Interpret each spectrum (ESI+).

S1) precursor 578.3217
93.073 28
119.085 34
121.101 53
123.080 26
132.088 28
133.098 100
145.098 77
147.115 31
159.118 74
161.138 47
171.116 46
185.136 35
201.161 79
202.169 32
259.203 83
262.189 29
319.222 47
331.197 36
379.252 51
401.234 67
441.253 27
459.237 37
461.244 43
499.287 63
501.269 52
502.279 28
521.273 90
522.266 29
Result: Tentative composition C33H44N3O6+. RT 5.5 min.
Chance of each structure for C33H43N3O6 [M+H]+: CC12CCC(=NOCC(=O)NC(Cc3c[nH]c4ccc(O)cc34)C(=O)O)C=C1CCC1C2CCC2(C)C1CCC2(C)O, p=14% | CC1=CC=CC(C)C(OC(N)=O)C(C)=CC(C)C2OCC#CCCN=c3c(O)cc(c(O)c3CC(C)CC2C)=NC1=O, p=7% | other, p=79%
Peaks: 119.085 = C9H11+ | 121.101 = C9H13+ | 123.080 = C8H11O+ | 133.098 = C5H13N2O2+ | 171.116 = C13H15+ | 259.203 = C16H25N3+• | 262.189 = C15H24N3O+ | 319.222 = C15H31N2O5+ | 379.252 = C25H33NO2+• | 441.253 = C29H33N2O2+ | 461.244 = C28H33N2O4+ | 502.279 = C31H38N2O4+• | 521.273 = C31H39NO6+•

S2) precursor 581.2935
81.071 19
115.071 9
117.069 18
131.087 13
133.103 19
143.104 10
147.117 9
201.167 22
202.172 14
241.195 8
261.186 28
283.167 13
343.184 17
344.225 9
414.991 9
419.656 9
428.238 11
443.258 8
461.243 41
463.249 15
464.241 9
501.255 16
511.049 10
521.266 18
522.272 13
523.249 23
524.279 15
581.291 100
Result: Tentative composition C30H45O11+. A better scan would help confirm this. RT 5.5 min.

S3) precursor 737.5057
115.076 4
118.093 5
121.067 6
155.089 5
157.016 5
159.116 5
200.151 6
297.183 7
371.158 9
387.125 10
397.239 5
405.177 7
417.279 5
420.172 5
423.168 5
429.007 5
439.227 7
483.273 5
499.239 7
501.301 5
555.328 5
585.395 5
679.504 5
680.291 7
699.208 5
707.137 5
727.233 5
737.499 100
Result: Tentative composition C36H74NaO13+. Another ion of the same compound would help confirm this. RT 5.5 min.

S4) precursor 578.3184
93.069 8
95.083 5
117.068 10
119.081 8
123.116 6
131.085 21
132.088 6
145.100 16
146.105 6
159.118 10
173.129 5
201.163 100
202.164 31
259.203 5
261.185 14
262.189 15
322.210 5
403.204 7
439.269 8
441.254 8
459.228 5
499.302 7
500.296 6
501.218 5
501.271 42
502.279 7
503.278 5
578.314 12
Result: Tentative composition C27H48NO12+. RT 5.6 min.
Peaks: 93.069 = C7H9+ | 123.116 = C9H15+ | 131.085 = C10H11+ | 201.163 = C15H21+ | 261.185 = C17H25O2+ | 439.269 = C24H39O7+ | 501.271 = C25H41O10+ (loss of C2H7NO2) | 578.314 = C27H48NO12+ precursor

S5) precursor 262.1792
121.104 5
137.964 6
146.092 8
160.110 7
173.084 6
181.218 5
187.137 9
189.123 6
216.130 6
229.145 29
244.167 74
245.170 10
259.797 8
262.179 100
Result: Ion formula C16H24NO2+; adduct and structure open. A better scan would help confirm this. RT 5.6 min.
Peaks: 229.145 = C15H19NO+• | 244.167 = C16H22NO+ (loss of H2O) | 262.179 = C16H24NO2+ precursor

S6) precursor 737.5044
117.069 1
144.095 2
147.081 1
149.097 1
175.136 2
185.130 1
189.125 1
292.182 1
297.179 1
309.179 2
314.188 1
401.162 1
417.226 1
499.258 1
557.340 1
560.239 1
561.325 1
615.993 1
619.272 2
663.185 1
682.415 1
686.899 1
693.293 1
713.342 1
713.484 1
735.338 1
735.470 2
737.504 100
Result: Tentative composition C36H74NaO13+. Another ion of the same compound would help confirm this. RT 5.6 min.

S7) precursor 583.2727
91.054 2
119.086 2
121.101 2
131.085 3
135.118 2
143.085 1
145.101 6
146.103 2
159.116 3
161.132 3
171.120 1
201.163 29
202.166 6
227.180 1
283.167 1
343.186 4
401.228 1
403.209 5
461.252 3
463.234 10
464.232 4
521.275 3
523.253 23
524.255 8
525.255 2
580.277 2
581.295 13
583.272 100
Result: Tentative composition C27H44NaO12+. A better scan would help confirm this. RT 5.6 min.
Peaks: 91.054 = C7H7+ | 119.086 = C9H11+ | 121.101 = C9H13+ | 131.085 = C10H11+ | 143.085 = C11H11+ | 145.101 = C11H13+ | 159.116 = C12H15+ | 161.132 = C12H17+ | 201.163 = C15H21+ | 227.180 = C17H23+ | 343.186 = C19H28NaO4+ | 401.228 = C22H34NaO5+ | 403.209 = C21H32NaO6+ | 463.234 = C25H35O8+ | 583.272 = C27H44NaO12+ precursor

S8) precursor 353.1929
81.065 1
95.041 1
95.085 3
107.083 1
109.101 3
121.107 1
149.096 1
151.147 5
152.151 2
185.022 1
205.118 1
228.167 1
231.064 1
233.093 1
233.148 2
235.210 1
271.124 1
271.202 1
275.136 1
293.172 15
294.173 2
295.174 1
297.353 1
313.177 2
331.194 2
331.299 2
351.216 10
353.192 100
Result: Tentative composition C17H30NaO6+. A better scan would help confirm this. RT 5.6 min.
Peaks: 95.085 = C7H11+ | 109.101 = C8H13+ | 149.096 = C10H13O+ | 151.147 = C11H19+ | 205.118 = C11H18NaO2+ | 293.172 = C15H26NaO4+ (loss of C2H4O2) | 353.192 = C17H30NaO6+ precursor

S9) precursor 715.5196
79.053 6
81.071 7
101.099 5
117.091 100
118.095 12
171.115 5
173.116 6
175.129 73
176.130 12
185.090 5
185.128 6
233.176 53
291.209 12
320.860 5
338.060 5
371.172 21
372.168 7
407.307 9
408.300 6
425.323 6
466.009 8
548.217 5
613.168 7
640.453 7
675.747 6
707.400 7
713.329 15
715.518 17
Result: [M+H]+ of C36H74O13, probably PPG (12), CC(O)COC(C)COC(C)COC(C)COC(C)COC(C)COC(C)COC(C)COC(C)COC(C)COC(C)COC(C)CO. Likely class: Organooxygen compounds. RT 5.6 min.
Chance of each structure for C36H74O13 [M+H]+: PPG (12), CC(O)COC(C)COC(C)COC(C)COC(C)COC(C)COC(C)COC(C)COC(C)COC(C)COC(C)COC(C)CO, p=83% | other, p=17%
Peaks: 79.053 = C6H7+ | 81.071 = C6H9+ | 117.091 = C6H13O2+ | 173.116 = C9H17O3+ | 233.176 = C12H25O4+ | 291.209 = C22H27+ | 715.518 = C36H75O13+ precursor

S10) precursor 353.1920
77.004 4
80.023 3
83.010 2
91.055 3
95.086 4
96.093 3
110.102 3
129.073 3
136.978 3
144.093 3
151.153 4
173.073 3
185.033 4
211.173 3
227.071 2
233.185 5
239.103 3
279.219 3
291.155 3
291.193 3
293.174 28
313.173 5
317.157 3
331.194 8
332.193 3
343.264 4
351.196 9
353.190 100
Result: Tentative composition C17H30NaO6+. A better scan would help confirm this. RT 5.5 min.

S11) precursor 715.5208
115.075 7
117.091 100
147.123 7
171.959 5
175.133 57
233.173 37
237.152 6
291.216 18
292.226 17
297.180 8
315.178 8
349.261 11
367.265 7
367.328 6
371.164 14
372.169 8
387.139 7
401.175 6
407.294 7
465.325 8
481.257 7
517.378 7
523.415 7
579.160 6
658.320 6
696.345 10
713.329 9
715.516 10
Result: [M+H]+ of C36H74O13, probably PPG (12), CC(O)COC(C)COC(C)COC(C)COC(C)COC(C)COC(C)COC(C)COC(C)COC(C)COC(C)COC(C)CO. Likely class: Organooxygen compounds. RT 5.6 min.
Chance of each structure for C36H74O13 [M+H]+: PPG (12), CC(O)COC(C)COC(C)COC(C)COC(C)COC(C)COC(C)COC(C)COC(C)COC(C)COC(C)COC(C)CO, p=83% | other, p=17%
Peaks: 115.075 = C6H11O2+ | 117.091 = C6H13O2+ | 175.133 = C9H19O3+ | 233.173 = C12H25O4+ | 291.216 = C15H31O5+ | 315.178 = C16H27O6+ | 715.516 = C36H75O13+ precursor

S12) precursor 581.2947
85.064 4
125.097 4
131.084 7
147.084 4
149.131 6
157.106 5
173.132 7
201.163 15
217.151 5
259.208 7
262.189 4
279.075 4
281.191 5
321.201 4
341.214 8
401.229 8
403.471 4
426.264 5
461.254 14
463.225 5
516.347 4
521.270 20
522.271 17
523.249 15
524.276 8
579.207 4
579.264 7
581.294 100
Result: Tentative composition C30H45O11+. A better scan would help confirm this. RT 5.6 min.

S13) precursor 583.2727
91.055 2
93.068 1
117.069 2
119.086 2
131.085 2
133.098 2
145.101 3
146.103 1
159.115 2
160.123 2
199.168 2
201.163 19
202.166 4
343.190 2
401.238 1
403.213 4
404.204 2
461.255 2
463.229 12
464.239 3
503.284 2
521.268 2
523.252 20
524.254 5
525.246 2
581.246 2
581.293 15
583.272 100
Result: Tentative composition C27H44NaO12+. A better scan would help confirm this. RT 5.6 min.
Peaks: 91.055 = C7H7+ | 117.069 = C9H9+ | 119.086 = C9H11+ | 131.085 = C10H11+ | 145.101 = C11H13+ | 199.168 = C12H23O2+ | 201.163 = C15H21+ | 401.238 = C17H37O10+ | 404.204 = C19H32O9+• | 521.268 = C26H42NaO9+ (loss of CH2O3) | 583.272 = C27H44NaO12+ precursor

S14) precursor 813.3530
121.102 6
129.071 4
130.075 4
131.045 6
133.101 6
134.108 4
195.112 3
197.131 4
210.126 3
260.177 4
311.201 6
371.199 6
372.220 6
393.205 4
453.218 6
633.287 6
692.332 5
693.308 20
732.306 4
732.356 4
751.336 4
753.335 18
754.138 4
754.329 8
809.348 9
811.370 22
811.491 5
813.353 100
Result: Mass differences fit C6H12O6 to 633.287. Low-mass fragments fit 133.101 C10H13+, 121.102 C9H13+. No confident formula. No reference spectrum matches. RT 5.6 min.

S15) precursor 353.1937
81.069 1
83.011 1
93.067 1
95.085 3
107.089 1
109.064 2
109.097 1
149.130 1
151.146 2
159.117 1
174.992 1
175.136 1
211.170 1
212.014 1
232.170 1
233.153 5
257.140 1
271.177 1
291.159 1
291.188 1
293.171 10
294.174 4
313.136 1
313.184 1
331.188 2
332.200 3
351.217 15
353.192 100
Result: Tentative composition C17H30NaO6+. RT 5.6 min.

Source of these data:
Organism or sample type: Homo sapiens
Instrument: maXis
Study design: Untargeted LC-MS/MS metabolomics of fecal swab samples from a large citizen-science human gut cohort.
Material: feces
Clinical group: healthy
Extract: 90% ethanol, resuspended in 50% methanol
Dataset: AmericanGut3K dataset
